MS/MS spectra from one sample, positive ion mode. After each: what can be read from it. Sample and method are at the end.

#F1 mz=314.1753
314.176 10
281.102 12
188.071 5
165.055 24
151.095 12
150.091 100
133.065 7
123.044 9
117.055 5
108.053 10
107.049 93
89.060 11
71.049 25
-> Composition C19H24NO3+; not identified further. This scan alone may not settle the call. It comes off at 2.8 min.
Assigned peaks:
71.049: C4H7O+
107.049: C7H7O+
117.055: C5H9O3+
123.044: C7H7O2+
133.065: C9H9O+
150.091: C9H12NO+
165.055: C9H9O3+
188.071: C11H10NO2+
314.176: C19H24NO3+ (precursor)

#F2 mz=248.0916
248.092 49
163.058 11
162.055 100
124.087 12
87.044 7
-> Tentative formulas, best first: C13H14NO4+, score 0.84. If right, neutral C13H13NO4, [M+H]+. Under C13H14NO4+: fragment formulas: 162.055 C9H8NO2+, 87.044 C4H7O2+. It comes off at 3.0 min.

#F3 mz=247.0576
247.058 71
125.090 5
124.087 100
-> Composition C11H12NaO5+; not identified further. Another ion of the same compound would help confirm this. It comes off at 3.3 min.

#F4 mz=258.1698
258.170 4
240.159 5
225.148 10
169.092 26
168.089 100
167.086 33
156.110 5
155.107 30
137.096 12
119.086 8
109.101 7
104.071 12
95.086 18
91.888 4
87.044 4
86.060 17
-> Ion formula probably C13H24NO4+. This scan alone may not settle the call. Much of the strong signal is not assigned to this ion. It comes off at 3.4 min.

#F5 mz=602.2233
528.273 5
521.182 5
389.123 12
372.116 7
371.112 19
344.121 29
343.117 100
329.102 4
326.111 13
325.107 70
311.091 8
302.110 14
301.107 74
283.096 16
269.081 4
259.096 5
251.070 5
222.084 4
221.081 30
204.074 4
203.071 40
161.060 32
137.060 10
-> Ion C30H36NO12+, likely [M+NH4]+ of C30H32O12; structure open. It comes off at 3.6 min.
Assigned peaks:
137.060: C8H9O2+
161.060: C10H9O2+
203.071: C12H11O3+
221.081: C12H13O4+
251.070: C16H11O3+
259.096: C15H15O4+
269.081: C16H13O4+
283.096: C17H15O4+
301.107: C17H17O5+
311.091: C18H15O5+
325.107: C19H17O5+
329.102: C18H17O6+
343.117: C19H19O6+
371.112: C20H19O7+
389.123: C20H21O8+
521.182: C29H29O9+ (CH7NO3 lost)

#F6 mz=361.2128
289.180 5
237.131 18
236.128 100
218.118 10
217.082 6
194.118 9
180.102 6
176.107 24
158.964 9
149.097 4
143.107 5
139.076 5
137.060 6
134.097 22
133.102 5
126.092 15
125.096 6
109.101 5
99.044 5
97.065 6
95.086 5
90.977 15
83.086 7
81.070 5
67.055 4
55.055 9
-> Low-mass fragments fit 143.107 C8H15O2+, 139.076 C8H11O2+, 137.060 C8H9O2+, 134.097 C9H12N+, 126.092 C7H12NO+, 125.096 C8H13O+, 99.044 C5H7O2+, 97.065 C6H9O+, 95.086 C7H11+, 83.086 C6H11+, 55.055 C4H7+. Tentative formulas, best first: C20H29N2O4+, score 0.12. It comes off at 3.6 min.

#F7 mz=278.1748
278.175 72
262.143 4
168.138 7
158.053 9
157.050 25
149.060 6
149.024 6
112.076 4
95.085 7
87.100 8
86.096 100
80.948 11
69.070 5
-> Likely O=C(CCCCc1ccc(O)c(O)c1)N1CCCCC1 (C16H23NO3, [M+H]+). It comes off at 3.6 min.
Candidates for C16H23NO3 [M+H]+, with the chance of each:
O=C(CCCCc1ccc(O)c(O)c1)N1CCCCC1 0.75
none of these 0.25
Assigned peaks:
69.070: C5H9+
86.096: C5H12N+ (*N1CCCCC1)
95.085: C7H11+
112.076: C6H10NO+ (*C(=O)N1CCCCC1)
149.024: C8H5O3+
149.060: C9H9O2+
168.138: C10H18NO+ (*CCCCC(=O)N1CCCCC1)
262.143: C15H20NO3+ (CH4 lost)
278.175: C16H24NO3+ (precursor)

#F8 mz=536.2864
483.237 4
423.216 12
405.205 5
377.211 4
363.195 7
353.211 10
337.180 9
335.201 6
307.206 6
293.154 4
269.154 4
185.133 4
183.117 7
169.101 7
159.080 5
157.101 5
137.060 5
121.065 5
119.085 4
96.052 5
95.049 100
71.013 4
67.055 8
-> Low-mass fragments fit 169.101 C13H13+, 157.101 C12H13+, 121.065 C8H9O+, 95.049 C6H7O+, 67.055 C5H7+. It comes off at 3.9 min.

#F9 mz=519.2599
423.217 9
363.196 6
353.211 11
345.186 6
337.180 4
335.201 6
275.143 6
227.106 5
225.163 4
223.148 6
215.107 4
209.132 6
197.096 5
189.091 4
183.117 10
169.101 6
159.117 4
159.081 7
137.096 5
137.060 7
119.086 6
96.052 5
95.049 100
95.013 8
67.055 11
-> Tentative formulas, best first: C28H39O9+, score 0.52. If right, neutral C28H38O9, [M+H]+. Under C28H39O9+: fragments: 423.217 C26H31O5+, 353.211 C23H29O3+, 337.180 C22H25O3+, 335.201 C23H27O2+, 275.143 C20H19O+, 227.106 C15H15O2+, 225.163 C17H21+, 223.148 C17H19+, 215.107 C14H15O2+, 209.132 C16H17+, 197.096 C14H13O+, 189.091 C12H13O2+, 183.117 C14H15+, 169.101 C13H13+, 159.117 C12H15+, 159.081 C11H11O+, 137.096 C9H13O+, 137.060 C8H9O2+, 119.086 C9H11+, 95.049 C6H7O+, 95.013 C5H3O2+, 67.055 C5H7+. It comes off at 3.9 min.

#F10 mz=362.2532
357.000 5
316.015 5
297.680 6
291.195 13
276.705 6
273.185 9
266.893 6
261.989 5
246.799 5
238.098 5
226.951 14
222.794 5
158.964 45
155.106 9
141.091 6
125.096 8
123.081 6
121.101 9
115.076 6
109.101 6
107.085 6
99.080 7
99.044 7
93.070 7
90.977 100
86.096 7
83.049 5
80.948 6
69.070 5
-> Ion C18H36NO6+, likely [M+NH4]+ of C18H32O6; structure open. Much of the strong signal is not assigned to this ion. It comes off at 4.1 min.

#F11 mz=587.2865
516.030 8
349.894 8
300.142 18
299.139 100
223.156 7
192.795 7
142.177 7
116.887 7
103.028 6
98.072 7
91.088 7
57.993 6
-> Ion formula probably C33H39N4O6+. Likely class: Tetrapyrroles and derivatives. It comes off at 4.2 min.
Candidates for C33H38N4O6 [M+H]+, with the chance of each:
CC=C1C(=Cc2[nH]c(C=c3[nH]c(=CC4=NC(=O)C(CC)=C4C)c(C)c3CCC(=O)O)c(CCC(=O)O)c2C)N=C(O)C1C 0.10
C=Cc1c(CC2=NC(=O)C(CCC(=O)O)=C2C)[nH]c(Cc2[nH]c(CC3=NC(=O)C(CCC(=O)O)=C3C)c(C)c2CC)c1C 0.05
C=CC1=C(C)C(=Cc2[nH]c(Cc3[nH]c(CC4NC(=O)C(C)=C4C=C)c(C)c3CCC(=O)O)c(CCC(=O)O)c2C)NC1=O 0.04
C=CC1=C(C)C(=Cc2[nH]c(Cc3[nH]c(C=C4NC(=O)C(C)C4=CC)c(C)c3CCC(=O)O)c(CCC(=O)O)c2C)NC1=O 0.04
none of these 0.77
Assigned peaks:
57.993: CNO2+
98.072: C4H8N3+
223.156: C11H19N4O+
299.139: C17H19N2O3+

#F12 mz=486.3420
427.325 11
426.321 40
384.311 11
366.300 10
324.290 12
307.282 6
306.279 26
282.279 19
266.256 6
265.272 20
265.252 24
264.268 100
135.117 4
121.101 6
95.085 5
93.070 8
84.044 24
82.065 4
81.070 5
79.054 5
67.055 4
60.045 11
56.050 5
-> Tentatively [(2S,3S,4R)-2-acetamido-3,4-diacetyloxyoctadecyl] acetate, CCCCCCCCCCCCCCC(OC(C)=O)C(OC(C)=O)C(COC(C)=O)NC(C)=O or a related isomer (C26H47NO7, [M+H]+). It comes off at 6.9 min.
Candidates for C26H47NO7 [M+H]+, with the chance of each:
[(2S,3S,4R)-2-acetamido-3,4-diacetyloxyoctadecyl] acetate, CCCCCCCCCCCCCCC(OC(C)=O)C(OC(C)=O)C(COC(C)=O)NC(C)=O 0.32
CC(=O)NC(COC(C)=O)C(OC(C)=O)C(CCCCCCCCCCCC(C)C)OC(C)=O (in silico) 0.06
none of these 0.62
Assigned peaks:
56.050: C3H6N+
60.045: C2H6NO+
67.055: C5H7+
79.054: C6H7+
81.070: C6H9+
82.065: C5H8N+
84.044: C4H6NO+
93.070: C7H9+
95.085: C7H11+
121.101: C9H13+
135.117: C10H15+
264.268: C18H34N+
265.252: C18H33O+
282.279: C18H36NO+
306.279: C20H36NO+
324.290: C20H38NO2+
366.300: C22H40NO3+
384.311: C22H42NO4+
426.321: C24H44NO5+ (C2H4O2 lost)

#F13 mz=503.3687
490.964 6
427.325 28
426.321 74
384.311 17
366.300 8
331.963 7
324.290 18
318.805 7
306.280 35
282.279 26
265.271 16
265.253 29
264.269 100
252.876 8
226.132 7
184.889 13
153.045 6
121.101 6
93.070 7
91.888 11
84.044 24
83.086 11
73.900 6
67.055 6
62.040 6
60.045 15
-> Ion C26H51N2O7+, likely [M+NH4]+ of C26H47NO7; structure open. It comes off at 6.9 min.
Candidates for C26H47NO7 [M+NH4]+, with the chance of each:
[(2S,3S,4R)-2-acetamido-3,4-diacetyloxyoctadecyl] acetate, CCCCCCCCCCCCCCC(OC(C)=O)C(OC(C)=O)C(COC(C)=O)NC(C)=O 0.48
none of these 0.52
Assigned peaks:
60.045: C2H6NO+
67.055: C5H7+
83.086: C6H11+
84.044: C4H6NO+
93.070: C7H9+
121.101: C9H13+
264.269: C18H34N+
265.253: C18H33O+
282.279: C18H36NO+
306.280: C20H36NO+
324.290: C20H38NO2+
366.300: C22H40NO3+
384.311: C22H42NO4+
426.321: C24H44NO5+ (C2H7NO2 lost)

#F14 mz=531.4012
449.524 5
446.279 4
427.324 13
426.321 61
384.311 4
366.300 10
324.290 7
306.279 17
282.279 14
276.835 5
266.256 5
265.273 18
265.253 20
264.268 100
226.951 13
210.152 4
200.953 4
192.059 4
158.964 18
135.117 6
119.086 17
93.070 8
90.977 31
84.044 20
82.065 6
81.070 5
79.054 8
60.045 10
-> Low-mass fragments fit 135.117 C10H15+, 119.086 C9H11+, 93.070 C7H9+, 84.044 C4H6NO+, 82.065 C5H8N+, 81.070 C6H9+, 79.054 C6H7+, 60.045 C2H6NO+. It comes off at 6.9 min.

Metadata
Source: Homo sapiens
Instrument: Q Exactive
Preparation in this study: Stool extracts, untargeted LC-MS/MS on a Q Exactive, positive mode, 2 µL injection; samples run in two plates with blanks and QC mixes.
Method: positive mode, Q Exactive
Clinical group: schizophrenia
Material: stool
Project: Schizophrenia and aging study
Repository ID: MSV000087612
